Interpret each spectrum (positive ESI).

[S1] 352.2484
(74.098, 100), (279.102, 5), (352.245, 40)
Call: Ion formula probably C20H34NO4+. This scan alone may not settle the call. Eluted at 11.3 min.

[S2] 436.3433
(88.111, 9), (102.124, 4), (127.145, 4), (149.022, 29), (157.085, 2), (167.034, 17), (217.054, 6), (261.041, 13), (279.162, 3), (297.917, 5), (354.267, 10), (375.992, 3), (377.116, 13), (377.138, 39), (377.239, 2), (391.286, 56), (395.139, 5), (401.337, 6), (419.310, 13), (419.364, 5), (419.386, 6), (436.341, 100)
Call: Ion formula C26H46NO4+; adduct and structure open. This scan alone may not settle the call. Eluted at 11.5 min.

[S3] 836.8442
(535.542, 9) C36H71O2+, (563.504, 2), (563.573, 100) C38H75O2+, (653.593, 3), (777.585, 6), (836.840, 92) C54H110NO4+ precursor
Call: Ion formula probably C54H110NO4+. Eluted at 11.6 min.

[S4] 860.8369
(559.547, 4) C38H71O2+, (561.562, 60) C38H73O2+, (563.576, 33) C38H75O2+, (575.499, 1), (587.575, 20) C40H75O2+, (589.591, 7) C40H77O2+, (675.638, 3), (843.814, 3) C56H107O4+, (860.841, 100) C56H110NO4+ precursor
Call: Ion formula probably C56H110NO4+. Eluted at 11.4 min.

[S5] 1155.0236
(261.220, 1), (573.486, 4), (575.502, 3), (577.518, 5), (599.500, 11), (601.513, 12), (603.530, 8), (837.725, 1), (853.726, 2) C55H97O6+, (855.741, 23) C55H99O6+, (857.754, 3) C55H101O6+, (863.735, 1) C53H99O8+, (881.754, 30) C57H101O6+, (883.765, 2), (898.786, 1), (1059.766, 1), (1138.001, 3) C73H133O8+, (1151.321, 1), (1155.024, 100) C73H136NO8+ precursor
Call: Tentatively CCCCCC=CCC=CCCCCCCCC(=O)OCC(COC(=O)CCCCCCCC=CCC=CCCCCC)OC(=O)CCCCCC(CCCCCCCCCCC)OC(=O)CCCCCCCCCCCCCCC or a related isomer (C73H132O8, [M+NH4]+). Likely class: Glycerolipids. Eluted at 11.2 min.
Possible structures for C73H132O8 [M+NH4]+ (probability): CCCCCC=CCC=CCCCCCCCC(=O)OCC(COC(=O)CCCCCCCC=CCC=CCCCCC)OC(=O)CCCCCCCC(CCCCCCCCC)OC(=O)CCCCCCCCCCCCCCC, p=22% | CCCCCC=CCC=CCCCCCCCC(=O)OCC(COC(=O)CCCCCCCC=CCC=CCCCCC)OC(=O)CCCCCC(CCCCCCCCCCC)OC(=O)CCCCCCCCCCCCCCC, p=18% | CCCCCC=CCC=CCCCCCCCC(=O)OCC(COC(=O)CCCCCCCC=CCC=CCCCCC)OC(=O)CCCC(CCCCCCCCCCCCC)OC(=O)CCCCCCCCCCCCCCC, p=13% | none of these, p=47%

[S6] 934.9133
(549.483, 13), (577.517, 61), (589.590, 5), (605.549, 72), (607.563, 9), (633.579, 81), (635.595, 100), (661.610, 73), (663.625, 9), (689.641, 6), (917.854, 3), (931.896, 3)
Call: Ion formula probably C60H120NO5+. Eluted at 11.3 min.

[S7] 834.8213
(265.253, 2), (535.545, 55) C36H71O2+, (561.558, 73) C38H73O2+, (563.574, 8) C38H75O2+, (575.492, 2), (747.493, 2), (817.798, 3), (834.825, 100) C54H108NO4+ precursor
Call: Ion formula probably C54H108NO4+. Likely class: Fatty Acyls. Eluted at 11.4 min.

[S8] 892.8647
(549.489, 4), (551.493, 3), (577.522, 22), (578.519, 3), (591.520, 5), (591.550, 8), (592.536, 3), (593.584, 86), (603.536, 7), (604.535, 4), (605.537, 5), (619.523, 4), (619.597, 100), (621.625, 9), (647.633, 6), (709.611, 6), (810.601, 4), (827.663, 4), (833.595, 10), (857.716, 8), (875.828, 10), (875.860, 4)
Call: Ion formula C57H114NO5+; adduct and structure open. This scan alone may not settle the call. Eluted at 11.5 min.

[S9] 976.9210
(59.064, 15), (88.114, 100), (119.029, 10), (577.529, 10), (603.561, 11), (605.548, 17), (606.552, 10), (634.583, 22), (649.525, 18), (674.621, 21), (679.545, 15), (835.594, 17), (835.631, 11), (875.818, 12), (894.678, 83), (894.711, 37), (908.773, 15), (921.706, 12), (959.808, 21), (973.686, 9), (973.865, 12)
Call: Ion formula probably C62H122NO6+. Eluted at 11.1 min.

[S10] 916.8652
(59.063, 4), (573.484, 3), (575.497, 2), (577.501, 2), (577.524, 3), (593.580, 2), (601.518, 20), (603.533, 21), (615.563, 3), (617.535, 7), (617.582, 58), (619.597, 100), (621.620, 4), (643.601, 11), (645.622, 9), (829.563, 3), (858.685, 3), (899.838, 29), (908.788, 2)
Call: Ion formula probably C59H114NO5+. Eluted at 11.3 min.

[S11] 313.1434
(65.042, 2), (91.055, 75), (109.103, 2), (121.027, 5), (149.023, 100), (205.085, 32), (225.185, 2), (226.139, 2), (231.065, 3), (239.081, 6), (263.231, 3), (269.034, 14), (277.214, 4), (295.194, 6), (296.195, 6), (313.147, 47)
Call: Candidate ion formulas, none certain: C19H21O4+ (48% of fragment height). The first would be C19H20O4 as [M+H]+. Under C19H21O4+: main product ions: 205.085 C12H13O3+, 149.023 C8H5O3+, 91.055 C7H7+. Eluted at 11.5 min.

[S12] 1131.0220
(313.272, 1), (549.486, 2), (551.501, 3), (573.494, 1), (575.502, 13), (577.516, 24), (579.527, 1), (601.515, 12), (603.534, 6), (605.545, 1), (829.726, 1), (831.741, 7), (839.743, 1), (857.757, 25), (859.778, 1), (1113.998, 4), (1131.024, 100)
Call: Likely formula C71H132O8 ([M+NH4]+, ion C71H136NO8+). Eluted at 11.4 min.

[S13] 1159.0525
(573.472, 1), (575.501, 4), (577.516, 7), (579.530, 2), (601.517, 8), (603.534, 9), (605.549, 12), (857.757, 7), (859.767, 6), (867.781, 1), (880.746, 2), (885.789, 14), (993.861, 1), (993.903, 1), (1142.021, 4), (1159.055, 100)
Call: Ion formula C73H140NO8+; adduct and structure open. Eluted at 11.6 min.

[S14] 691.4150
(301.139, 33), (413.265, 100) C24H38NaO4+, (691.412, 32) C40H60NaO8+ precursor
Call: Ion formula C40H60NaO8+; adduct and structure open. This scan alone may not settle the call. Eluted at 11.3 min.

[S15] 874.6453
(184.073, 3), (573.484, 2), (574.489, 2), (575.502, 100) C37H67O4+, (576.504, 3), (577.517, 50) C37H69O4+, (601.518, 61) C39H69O4+, (603.533, 36) C39H71O4+, (689.642, 18) C45H85O4+, (857.756, 15), (874.635, 5)
Call: Ion formula probably C48H93NO10P+. Eluted at 11.4 min.

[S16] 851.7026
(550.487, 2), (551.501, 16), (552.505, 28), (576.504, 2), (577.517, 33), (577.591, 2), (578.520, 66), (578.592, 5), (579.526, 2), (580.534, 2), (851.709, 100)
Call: Ion formula probably C53H96NaO6+. Eluted at 11.8 min.

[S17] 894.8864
(184.074, 5), (551.505, 7), (579.535, 6), (593.584, 17) C39H77O3+, (621.616, 100) C41H81O3+, (689.648, 12), (711.626, 44), (835.618, 69), (877.859, 13) C57H113O5+
Call: Ion formula probably C57H116NO5+. Eluted at 11.8 min.

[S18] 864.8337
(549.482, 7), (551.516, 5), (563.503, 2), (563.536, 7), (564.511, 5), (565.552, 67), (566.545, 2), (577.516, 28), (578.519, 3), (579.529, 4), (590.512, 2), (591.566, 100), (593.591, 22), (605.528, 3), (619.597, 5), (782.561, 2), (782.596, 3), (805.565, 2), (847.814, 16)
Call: Ion formula probably C55H110NO5+. This scan alone may not settle the call. Eluted at 11.3 min.

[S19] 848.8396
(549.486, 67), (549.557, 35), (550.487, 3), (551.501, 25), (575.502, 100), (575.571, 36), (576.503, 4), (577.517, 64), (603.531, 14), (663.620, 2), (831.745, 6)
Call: Ion formula probably C55H110NO4+. Another ion of the same compound would help confirm this. Eluted at 11.5 min.

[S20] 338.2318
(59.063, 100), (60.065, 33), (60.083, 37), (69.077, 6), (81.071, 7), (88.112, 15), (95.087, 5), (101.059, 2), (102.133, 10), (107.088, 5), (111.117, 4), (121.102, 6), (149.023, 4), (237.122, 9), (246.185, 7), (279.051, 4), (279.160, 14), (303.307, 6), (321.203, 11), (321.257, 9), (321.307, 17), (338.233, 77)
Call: Losses from the precursor: C3H9N to 279.160. Fragments with one fitting formula: 121.102 C9H13+, 88.112 C5H14N+. Eluted at 11.5 min.

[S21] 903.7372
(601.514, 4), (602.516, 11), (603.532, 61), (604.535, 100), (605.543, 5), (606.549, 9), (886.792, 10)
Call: Ion formula C57H100NaO6+; adduct and structure open. Another ion of the same compound would help confirm this. Eluted at 11.2 min.

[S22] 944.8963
(575.496, 6), (601.494, 3), (601.521, 9), (603.547, 5), (617.575, 5), (619.603, 4) C41H79O3+, (629.550, 3), (643.599, 6) C43H79O3+, (645.616, 71) C43H81O3+, (647.632, 100) C43H83O3+, (671.628, 21), (673.655, 5), (886.748, 2), (923.844, 2), (927.868, 26) C61H115O5+
Call: Ion formula probably C61H118NO5+. Eluted at 11.5 min.

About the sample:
Organism or sample type: Mus musculus
Sample: time: 24 weeks of age; treatment: high-fat diet plus streptozotocin, diet reversed to control; material: sciatic nerve; strain: C57BL/6
Study: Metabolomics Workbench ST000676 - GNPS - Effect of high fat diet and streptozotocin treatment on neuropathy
